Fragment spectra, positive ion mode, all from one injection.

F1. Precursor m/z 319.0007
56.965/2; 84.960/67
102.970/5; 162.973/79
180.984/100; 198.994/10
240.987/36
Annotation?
Reads as inorganic or metal-containing ion. Confidence 0.80. Observed at 0.3 min.

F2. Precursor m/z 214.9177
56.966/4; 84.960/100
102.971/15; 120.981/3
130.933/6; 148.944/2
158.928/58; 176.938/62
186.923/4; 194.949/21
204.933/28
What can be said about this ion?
Reads as inorganic or metal-containing ion. Confidence 0.80. Observed at 0.2 min.

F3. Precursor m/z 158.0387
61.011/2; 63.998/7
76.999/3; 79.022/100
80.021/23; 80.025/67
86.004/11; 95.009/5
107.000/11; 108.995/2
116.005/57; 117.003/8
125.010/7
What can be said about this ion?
Ion formula C4H13O2S2+; adduct and structure open. What was isolated is the M+1 isotope of that ion. Observed at 0.4 min.

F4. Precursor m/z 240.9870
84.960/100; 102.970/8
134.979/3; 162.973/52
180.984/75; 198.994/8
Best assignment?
Reads as inorganic or metal-containing ion. Confidence 0.80. Observed at 0.3 min.

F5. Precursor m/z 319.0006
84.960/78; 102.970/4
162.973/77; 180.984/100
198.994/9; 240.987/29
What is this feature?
Reads as inorganic or metal-containing ion. Confidence 0.80. Observed at 0.3 min.

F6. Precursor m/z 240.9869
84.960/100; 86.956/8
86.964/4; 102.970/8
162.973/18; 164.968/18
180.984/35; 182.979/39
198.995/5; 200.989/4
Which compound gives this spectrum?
Reads as inorganic or metal-containing ion. Confidence 0.80. Observed at 0.3 min.

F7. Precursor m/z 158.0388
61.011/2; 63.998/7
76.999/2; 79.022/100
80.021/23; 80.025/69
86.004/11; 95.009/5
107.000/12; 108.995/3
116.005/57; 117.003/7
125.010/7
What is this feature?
Ion formula C4H13O2S2+; adduct and structure open. What was isolated is the M+1 isotope of that ion. Observed at 0.3 min.

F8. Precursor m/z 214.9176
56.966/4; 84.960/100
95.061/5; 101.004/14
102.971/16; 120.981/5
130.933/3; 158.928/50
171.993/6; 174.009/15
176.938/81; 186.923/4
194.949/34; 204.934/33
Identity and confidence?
Reads as inorganic or metal-containing ion. Confidence 0.80. Observed at 0.2 min.

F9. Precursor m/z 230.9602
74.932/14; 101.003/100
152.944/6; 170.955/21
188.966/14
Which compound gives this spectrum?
Reads as inorganic or metal-containing ion. This scan alone may not settle the call. Confidence 0.78. Observed at 0.3 min.

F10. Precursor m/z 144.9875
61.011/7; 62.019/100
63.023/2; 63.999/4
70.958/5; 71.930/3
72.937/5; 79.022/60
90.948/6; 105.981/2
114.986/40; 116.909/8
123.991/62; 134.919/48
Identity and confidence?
Reads as inorganic or metal-containing ion. This scan alone may not settle the call. Confidence 0.76. Observed at 0.3 min.

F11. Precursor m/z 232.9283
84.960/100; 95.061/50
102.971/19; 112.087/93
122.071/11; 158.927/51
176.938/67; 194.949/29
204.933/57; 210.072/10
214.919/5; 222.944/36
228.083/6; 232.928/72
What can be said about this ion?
Reads as inorganic or metal-containing ion. Confidence 0.80. Observed at 0.2 min.

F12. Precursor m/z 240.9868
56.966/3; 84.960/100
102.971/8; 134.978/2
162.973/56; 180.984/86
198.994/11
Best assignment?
Reads as inorganic or metal-containing ion. Confidence 0.80. Observed at 0.2 min.

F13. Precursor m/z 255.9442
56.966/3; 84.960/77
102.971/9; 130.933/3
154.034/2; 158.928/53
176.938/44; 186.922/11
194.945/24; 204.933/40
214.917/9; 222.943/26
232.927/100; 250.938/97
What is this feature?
Reads as inorganic or metal-containing ion. Confidence 0.80. Observed at 0.2 min.

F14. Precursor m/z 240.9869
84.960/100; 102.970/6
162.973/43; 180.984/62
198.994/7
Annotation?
Reads as inorganic or metal-containing ion. Confidence 0.80. Observed at 0.4 min.

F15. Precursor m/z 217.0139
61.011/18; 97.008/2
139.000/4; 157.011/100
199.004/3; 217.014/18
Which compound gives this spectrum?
Best ion formula, uncertain: C6H10NaO5S+. This spectrum alone may not be enough to confirm it. Confidence 0.67. Observed at 0.3 min.
Assigned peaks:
  m/z 61.011 C2H5S+ (C4H5NaO5 lost)
  m/z 139.000 C4H4NaO4+ (C2H6OS lost)
  m/z 157.011 C4H6NaO5+ (C2H4S lost)
  m/z 217.014 C6H10NaO5S+ (precursor)

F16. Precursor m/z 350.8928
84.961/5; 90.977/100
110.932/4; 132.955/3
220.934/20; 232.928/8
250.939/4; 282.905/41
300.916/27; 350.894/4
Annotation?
Reads as inorganic or metal-containing ion. Confidence 0.80. Observed at 0.2 min.

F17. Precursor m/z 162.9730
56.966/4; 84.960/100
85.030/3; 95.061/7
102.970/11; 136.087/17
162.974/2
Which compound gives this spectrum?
Reads as inorganic or metal-containing ion. Confidence 0.80. Observed at 0.3 min.

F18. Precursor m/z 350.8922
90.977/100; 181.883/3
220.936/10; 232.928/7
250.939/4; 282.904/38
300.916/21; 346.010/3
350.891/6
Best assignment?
Reads as inorganic or metal-containing ion. Confidence 0.80. Observed at 0.2 min.

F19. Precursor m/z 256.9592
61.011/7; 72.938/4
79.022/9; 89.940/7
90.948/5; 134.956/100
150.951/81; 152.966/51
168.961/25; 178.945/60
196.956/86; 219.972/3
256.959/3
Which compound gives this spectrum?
Reads as inorganic or metal-containing ion. Confidence 0.80. Observed at 0.3 min.

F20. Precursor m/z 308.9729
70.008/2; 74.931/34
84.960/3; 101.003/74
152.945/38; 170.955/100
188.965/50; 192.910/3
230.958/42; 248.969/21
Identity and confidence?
Reads as inorganic or metal-containing ion. Confidence 0.80. Observed at 0.3 min.

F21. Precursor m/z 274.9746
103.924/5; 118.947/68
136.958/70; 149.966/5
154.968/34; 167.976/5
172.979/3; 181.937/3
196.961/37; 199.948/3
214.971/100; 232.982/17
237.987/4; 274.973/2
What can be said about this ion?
Reads as inorganic or metal-containing ion. Confidence 0.80. Observed at 0.3 min.

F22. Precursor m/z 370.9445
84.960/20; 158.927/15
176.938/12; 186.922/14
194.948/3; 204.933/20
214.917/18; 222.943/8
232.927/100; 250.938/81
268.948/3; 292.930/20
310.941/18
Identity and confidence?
Reads as inorganic or metal-containing ion. Confidence 0.80. Observed at 0.3 min.

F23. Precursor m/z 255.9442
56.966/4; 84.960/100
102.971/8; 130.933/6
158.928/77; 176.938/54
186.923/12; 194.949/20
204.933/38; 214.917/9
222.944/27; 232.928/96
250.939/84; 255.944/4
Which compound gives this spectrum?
Reads as inorganic or metal-containing ion. Confidence 0.80. Observed at 0.2 min.

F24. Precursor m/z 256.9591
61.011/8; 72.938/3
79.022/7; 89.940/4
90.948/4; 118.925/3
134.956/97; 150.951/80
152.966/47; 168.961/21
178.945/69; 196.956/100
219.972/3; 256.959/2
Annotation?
Reads as inorganic or metal-containing ion. Confidence 0.80. Observed at 0.4 min.

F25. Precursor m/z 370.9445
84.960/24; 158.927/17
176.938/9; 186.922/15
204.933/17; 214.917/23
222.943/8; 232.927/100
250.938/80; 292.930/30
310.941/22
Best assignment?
Reads as inorganic or metal-containing ion. Confidence 0.80. Observed at 0.4 min.

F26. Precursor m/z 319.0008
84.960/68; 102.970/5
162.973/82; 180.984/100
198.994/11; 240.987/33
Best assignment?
Reads as inorganic or metal-containing ion. Confidence 0.80. Observed at 0.3 min.

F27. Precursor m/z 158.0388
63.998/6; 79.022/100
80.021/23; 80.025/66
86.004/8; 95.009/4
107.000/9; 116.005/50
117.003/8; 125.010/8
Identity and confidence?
Ion formula C4H13O2S2+; adduct and structure open. What was isolated is the M+1 isotope of that ion. Observed at 0.3 min.

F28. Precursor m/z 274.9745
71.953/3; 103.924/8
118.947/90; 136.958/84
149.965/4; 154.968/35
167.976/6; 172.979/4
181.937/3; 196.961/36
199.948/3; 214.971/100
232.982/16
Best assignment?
Reads as inorganic or metal-containing ion. Confidence 0.80. Observed at 0.3 min.

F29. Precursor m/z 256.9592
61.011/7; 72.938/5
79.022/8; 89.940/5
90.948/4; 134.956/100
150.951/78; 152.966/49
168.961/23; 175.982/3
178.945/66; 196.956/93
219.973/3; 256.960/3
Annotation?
Reads as inorganic or metal-containing ion. Confidence 0.80. Observed at 0.3 min.

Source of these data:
MS platform: LTQ Orbitrap
Preparation in this study: Pure compounds in plates analysed by LC-MS/MS on an LTQ Orbitrap.
Sample: material: pure plant-derived natural compounds; run type: standard; method: LTQ Orbitrap, LC-MS/MS
Project: MSMS-Chooser-[PF076-STDS-01]
Tags: Natural Products, Pure Compounds, Plant isolated compounds
MassIVE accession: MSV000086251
